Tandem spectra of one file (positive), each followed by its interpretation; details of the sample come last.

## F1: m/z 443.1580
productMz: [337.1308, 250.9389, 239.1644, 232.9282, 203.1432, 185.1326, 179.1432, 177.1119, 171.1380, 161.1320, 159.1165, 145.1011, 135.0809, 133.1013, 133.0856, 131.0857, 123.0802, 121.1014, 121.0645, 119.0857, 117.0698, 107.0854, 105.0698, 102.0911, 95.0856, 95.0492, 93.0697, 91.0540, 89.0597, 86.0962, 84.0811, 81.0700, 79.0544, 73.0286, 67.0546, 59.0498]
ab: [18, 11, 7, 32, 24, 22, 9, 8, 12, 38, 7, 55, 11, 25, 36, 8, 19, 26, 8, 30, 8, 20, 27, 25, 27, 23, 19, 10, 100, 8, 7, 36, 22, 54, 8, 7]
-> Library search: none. Formula: undetermined. Small ions: 161.1320 C12H17+, 159.1165 C12H15+, 145.1011 C11H13+, 135.0809 C9H11O+, 131.0857 C10H11+, 121.1014 C9H13+, 119.0857 C9H11+, 117.0698 C9H9+, 107.0854 C8H11+, 105.0698 C8H9+, 95.0856 C7H11+, 93.0697 C7H9+, 91.0540 C7H7+, 89.0597 C4H9O2+, 86.0962 C5H12N+, 84.0811 C5H10N+, 81.0700 C6H9+, 79.0544 C6H7+, 73.0286 C3H5O2+, 67.0546 C5H7+, 59.0498 C3H7O+. Possible markers: 89.0597 (polyethylene glycol unit). RT 4.9 min.

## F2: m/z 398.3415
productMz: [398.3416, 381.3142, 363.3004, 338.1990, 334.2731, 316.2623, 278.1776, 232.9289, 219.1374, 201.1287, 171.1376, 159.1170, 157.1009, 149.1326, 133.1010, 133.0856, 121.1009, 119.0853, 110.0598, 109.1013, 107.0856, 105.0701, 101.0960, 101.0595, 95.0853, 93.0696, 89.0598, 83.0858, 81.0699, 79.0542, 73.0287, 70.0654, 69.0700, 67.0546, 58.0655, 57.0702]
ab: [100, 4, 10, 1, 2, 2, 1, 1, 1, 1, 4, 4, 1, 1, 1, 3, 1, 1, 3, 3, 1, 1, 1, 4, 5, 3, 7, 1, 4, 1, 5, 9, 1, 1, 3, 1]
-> Best ion formula, uncertain: C27H44NO+. (p = 0.68). RT 4.9 min.
Annotated peaks: m/z 398.3416 C27H44NO+ (precursor) | m/z 381.3142 C27H41O+ (NH3 lost) | m/z 316.2623 C21H34NO+ (C6H10 lost) | m/z 159.1170 C12H15+ | m/z 157.1009 C12H13+ | m/z 149.1326 C11H17+ | m/z 121.1009 C9H13+ | m/z 119.0853 C9H11+ | m/z 110.0598 C6H8NO+ | m/z 109.1013 C8H13+ | m/z 107.0856 C8H11+ | m/z 105.0701 C8H9+ | m/z 101.0960 C6H13O+ | m/z 95.0853 C7H11+ | m/z 93.0696 C7H9+ | m/z 83.0858 C6H11+ | m/z 81.0699 C6H9+ | m/z 79.0542 C6H7+ | m/z 70.0654 C4H8N+ | m/z 69.0700 C5H9+ | m/z 67.0546 C5H7+ | m/z 58.0655 C3H8N+ | m/z 57.0702 C4H9+

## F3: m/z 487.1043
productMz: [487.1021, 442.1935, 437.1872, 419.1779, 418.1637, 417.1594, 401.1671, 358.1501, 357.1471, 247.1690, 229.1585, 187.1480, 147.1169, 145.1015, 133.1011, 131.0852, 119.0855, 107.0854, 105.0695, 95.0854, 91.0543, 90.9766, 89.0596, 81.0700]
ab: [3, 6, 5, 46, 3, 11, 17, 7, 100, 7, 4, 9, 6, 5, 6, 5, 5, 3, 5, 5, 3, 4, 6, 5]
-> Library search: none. Formula: undetermined. Small ions: 147.1169 C11H15+, 95.0854 C7H11+, 89.0596 C4H9O2+, 81.0700 C6H9+. RT 5.6 min.

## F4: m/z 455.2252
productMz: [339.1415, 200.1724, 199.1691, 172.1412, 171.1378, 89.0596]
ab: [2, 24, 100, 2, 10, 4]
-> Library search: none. Candidate ion formulas, none certain: C23H35O9+ 0.15. RT 5.8 min.

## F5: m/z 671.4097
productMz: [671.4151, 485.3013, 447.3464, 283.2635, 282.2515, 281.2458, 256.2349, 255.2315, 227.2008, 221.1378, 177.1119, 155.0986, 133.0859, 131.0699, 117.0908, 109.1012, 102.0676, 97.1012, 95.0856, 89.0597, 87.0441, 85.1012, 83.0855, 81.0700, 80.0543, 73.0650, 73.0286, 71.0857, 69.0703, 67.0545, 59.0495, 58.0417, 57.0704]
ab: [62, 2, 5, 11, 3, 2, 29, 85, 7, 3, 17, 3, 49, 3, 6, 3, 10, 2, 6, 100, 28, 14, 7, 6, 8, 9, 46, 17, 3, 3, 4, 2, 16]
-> Best ion formula, uncertain: C35H55N6O7+. The call may need more than this one scan. (p = 0.58). RT 7.6 min.
Chance of each structure for C35H54N6O7 [M+H]+: CC(C)CC(NC(=O)C(Cc1ccccc1)NC(=O)C1CCCN1C(=O)C1CCCN1C(=O)C(NC(=O)C(N)C(C)C)C(C)C)C(=O)O, p=13% | not listed, p=87%
Annotated peaks: m/z 671.4151 C35H55N6O7+ (precursor) | m/z 283.2635 C18H35O2+ | m/z 255.2315 C16H31O2+ | m/z 227.2008 C14H27O2+ | m/z 117.0908 C6H13O2+ | m/z 95.0856 C7H11+ | m/z 87.0441 C4H7O2+ | m/z 85.1012 C6H13+ | m/z 83.0855 C6H11+ | m/z 81.0700 C6H9+ | m/z 73.0650 C4H9O+ | m/z 73.0286 C3H5O2+ | m/z 71.0857 C5H11+ | m/z 57.0704 C4H9+

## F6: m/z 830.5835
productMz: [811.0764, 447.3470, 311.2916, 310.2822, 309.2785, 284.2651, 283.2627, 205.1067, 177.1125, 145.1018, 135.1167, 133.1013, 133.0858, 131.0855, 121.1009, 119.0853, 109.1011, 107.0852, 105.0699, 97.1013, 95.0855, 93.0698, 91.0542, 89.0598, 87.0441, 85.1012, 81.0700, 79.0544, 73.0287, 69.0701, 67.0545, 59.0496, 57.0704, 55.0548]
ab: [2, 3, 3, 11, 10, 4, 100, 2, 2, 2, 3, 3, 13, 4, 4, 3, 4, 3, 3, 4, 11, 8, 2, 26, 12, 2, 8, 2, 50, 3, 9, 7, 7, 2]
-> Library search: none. Formula: undetermined. Small ions: 95.0855 C7H11+, 93.0698 C7H9+, 89.0598 C4H9O2+, 87.0441 C4H7O2+, 81.0700 C6H9+, 73.0287 C3H5O2+, 67.0545 C5H7+, 59.0496 C3H7O+, 57.0704 C4H9+. Possible markers: 89.0598 (polyethylene glycol unit). RT 8.1 min.

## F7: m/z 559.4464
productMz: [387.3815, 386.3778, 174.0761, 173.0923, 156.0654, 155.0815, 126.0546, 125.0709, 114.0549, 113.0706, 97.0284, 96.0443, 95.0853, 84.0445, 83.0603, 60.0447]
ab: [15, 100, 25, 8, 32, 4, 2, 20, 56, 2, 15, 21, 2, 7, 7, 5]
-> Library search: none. Candidate ion formulas, none certain: C34H59N2O4+ 0.49. Small ions: 114.0549 C5H8NO2+, 84.0445 C4H6NO+, 83.0603 C4H7N2+. RT 8.6 min.

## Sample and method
Organism: Homo sapiens
Acquired on: Q Exactive
Study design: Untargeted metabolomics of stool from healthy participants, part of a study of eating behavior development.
Extract: ethanol-water (9:1)
Method: C18 RP-UHPLC, Q Exactive, positive mode
Material: stool
Clinical group: healthy
Project: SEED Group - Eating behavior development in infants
